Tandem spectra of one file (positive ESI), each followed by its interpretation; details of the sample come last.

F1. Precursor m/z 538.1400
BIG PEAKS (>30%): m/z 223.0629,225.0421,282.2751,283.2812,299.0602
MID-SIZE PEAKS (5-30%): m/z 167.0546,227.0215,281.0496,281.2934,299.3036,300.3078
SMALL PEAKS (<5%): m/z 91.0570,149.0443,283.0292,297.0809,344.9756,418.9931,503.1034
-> Reads as siloxane background ion. It comes off at 11.8 min.

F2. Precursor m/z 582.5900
BIG PEAKS (>30%): m/z 281.2938 [C18H37N2+],282.2777 [C18H36NO+]
MID-SIZE PEAKS (5-30%): m/z 299.3039 [C18H39N2O+],537.5327 [C34H69N2O2+ (loss of C2H7N)]
-> [M+NH4]+ of C36H72N2O2; a weak lead is N-[2-(hexadecanoylamino)ethyl]octadecanamide, CCCCCCCCCCCCCCCCCC(=O)NCCNC(=O)CCCCCCCCCCCCCCC or something close to it. It comes off at 11.8 min.
Structure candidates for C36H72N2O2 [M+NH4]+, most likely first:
  N-[2-(hexadecanoylamino)ethyl]octadecanamide, CCCCCCCCCCCCCCCCCC(=O)NCCNC(=O)CCCCCCCCCCCCCCC 0.65
  none of these 0.35

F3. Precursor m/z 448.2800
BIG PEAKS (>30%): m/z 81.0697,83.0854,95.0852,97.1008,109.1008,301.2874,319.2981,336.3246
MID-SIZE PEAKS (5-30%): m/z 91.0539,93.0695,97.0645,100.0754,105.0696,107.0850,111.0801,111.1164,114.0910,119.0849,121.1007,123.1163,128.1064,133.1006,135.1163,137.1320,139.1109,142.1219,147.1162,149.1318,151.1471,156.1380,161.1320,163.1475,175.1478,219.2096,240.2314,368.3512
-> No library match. No confident formula. It comes off at 11.9 min.

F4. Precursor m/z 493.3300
BIG PEAKS (>30%): m/z 319.2983 [C22H39O+],336.3242
MID-SIZE PEAKS (5-30%): m/z 81.0696 [C6H9+],83.0853 [C6H11+],95.0851 [C7H11+],97.1008 [C7H13+],109.1007 [C8H13+],301.2869 [C22H37+],368.3511
SMALL PEAKS (<5%): m/z 107.0852,111.1165,121.1007,123.1161 [C9H15+],128.1070,137.1319,149.1319 [C11H17+],240.2319
-> Best ion formula, uncertain: C32H45O4+. Another ion of the same compound would help confirm this. It comes off at 11.9 min.

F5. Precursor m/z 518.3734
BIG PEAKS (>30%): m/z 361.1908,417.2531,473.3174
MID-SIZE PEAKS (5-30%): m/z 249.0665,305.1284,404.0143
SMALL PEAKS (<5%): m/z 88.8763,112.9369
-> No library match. Ranked ion formulas (unconfirmed): C31H53NO3P+ 0.15. It comes off at 11.9 min.

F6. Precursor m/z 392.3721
BIG PEAKS (>30%): m/z 89.0594,151.0960 [C6H15O4+]
MID-SIZE PEAKS (5-30%): m/z 85.1009 [C6H13+],107.0701 [C4H11O3+],133.0854,375.3459 [C22H47O4+ (loss of NH3)]
-> [M+NH4]+ of C22H46O4; probably 2-[2-(2-hexadecoxyethoxy)ethoxy]ethanol, CCCCCCCCCCCCCCCCOCCOCCOCCO or a near isomer. It comes off at 11.9 min.
Structure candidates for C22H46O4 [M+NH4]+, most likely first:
  2-[2-(2-hexadecoxyethoxy)ethoxy]ethanol, CCCCCCCCCCCCCCCCOCCOCCOCCO 0.71
  none of these 0.29

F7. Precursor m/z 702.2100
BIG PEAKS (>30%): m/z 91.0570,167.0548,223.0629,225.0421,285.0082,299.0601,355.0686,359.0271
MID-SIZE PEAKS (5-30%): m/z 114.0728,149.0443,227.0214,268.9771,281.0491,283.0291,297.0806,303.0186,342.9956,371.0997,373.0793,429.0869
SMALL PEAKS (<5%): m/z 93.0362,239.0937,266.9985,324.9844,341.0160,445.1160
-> Reads as siloxane background ion. It comes off at 11.9 min.

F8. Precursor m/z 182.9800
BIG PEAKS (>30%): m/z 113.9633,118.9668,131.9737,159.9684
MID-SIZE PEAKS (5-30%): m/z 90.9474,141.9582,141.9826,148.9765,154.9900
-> Reads as inorganic or metal-containing ion. It comes off at 11.9 min.

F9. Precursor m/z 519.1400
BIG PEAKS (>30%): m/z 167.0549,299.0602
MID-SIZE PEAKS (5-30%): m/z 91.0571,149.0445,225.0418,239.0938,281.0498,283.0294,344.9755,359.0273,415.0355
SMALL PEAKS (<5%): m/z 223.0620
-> Reads as siloxane background ion. It comes off at 12.0 min.

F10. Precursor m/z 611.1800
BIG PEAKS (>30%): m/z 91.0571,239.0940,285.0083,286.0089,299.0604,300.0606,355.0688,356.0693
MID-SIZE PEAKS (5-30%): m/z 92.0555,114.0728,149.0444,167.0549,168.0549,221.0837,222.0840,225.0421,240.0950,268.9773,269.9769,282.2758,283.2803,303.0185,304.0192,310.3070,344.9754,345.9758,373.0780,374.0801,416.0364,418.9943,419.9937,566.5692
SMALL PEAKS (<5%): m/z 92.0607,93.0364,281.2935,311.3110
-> Reads as siloxane background ion. This scan alone may not settle the call. It comes off at 12.1 min.

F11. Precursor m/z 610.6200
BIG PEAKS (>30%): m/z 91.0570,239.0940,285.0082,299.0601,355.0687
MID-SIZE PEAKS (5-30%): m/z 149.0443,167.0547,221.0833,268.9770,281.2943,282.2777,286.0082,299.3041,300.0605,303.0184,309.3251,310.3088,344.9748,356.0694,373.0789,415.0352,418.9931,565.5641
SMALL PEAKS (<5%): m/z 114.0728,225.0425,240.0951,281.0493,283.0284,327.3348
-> Reads as siloxane background ion. It comes off at 12.1 min.

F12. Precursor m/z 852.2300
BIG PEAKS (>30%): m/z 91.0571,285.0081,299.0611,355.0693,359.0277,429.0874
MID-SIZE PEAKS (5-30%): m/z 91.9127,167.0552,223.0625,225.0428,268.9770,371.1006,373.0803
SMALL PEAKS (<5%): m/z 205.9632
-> Reads as siloxane background ion. It comes off at 12.1 min.

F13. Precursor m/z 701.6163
BIG PEAKS (>30%): m/z 105.0695 [C8H9+],384.3246 [C26H42NO+],401.3511 [C26H45N2O+],665.5956 [C44H77N2O2+ (loss of 2 H2O)]
MID-SIZE PEAKS (5-30%): m/z 117.0693 [C9H9+],131.0850 [C10H11+],145.1005 [C11H13+],355.3000
SMALL PEAKS (<5%): m/z 143.0845 [C11H11+]
-> [M+H]+ of C44H80N2O4; a weak lead is CCCCCCC(O)CCCCCCCCCCC(=O)NCc1cccc(CNC(=O)CCCCCCCCCCC(O)CCCCCC)c1 or something close to it. It comes off at 12.1 min.
Structure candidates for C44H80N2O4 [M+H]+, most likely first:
  CCCCCCC(O)CCCCCCCCCCC(=O)NCc1cccc(CNC(=O)CCCCCCCCCCC(O)CCCCCC)c1 0.53
  none of these 0.47

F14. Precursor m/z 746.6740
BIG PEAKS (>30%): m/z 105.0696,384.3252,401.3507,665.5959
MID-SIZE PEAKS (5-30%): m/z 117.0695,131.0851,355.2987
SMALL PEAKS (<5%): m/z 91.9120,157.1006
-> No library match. Ranked ion formulas (unconfirmed): C46H88N3O4+ 0.37. It comes off at 12.1 min.

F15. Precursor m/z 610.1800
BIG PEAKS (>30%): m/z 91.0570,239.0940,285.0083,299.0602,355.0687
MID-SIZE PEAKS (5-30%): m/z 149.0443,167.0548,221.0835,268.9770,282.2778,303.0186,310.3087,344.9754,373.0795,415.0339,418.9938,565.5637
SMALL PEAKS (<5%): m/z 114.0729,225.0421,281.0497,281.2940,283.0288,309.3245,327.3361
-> Reads as siloxane background ion. It comes off at 12.1 min.

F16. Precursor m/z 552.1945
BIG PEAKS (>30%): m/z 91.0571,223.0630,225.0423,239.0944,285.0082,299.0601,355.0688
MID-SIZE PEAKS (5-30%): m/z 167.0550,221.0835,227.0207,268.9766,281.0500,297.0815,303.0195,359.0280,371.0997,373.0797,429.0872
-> Reads as siloxane background ion. It comes off at 12.3 min.

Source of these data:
Mass spectrometer: Q Exactive
Run type: blank
Method: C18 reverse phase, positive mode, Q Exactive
Title: Soil DOM
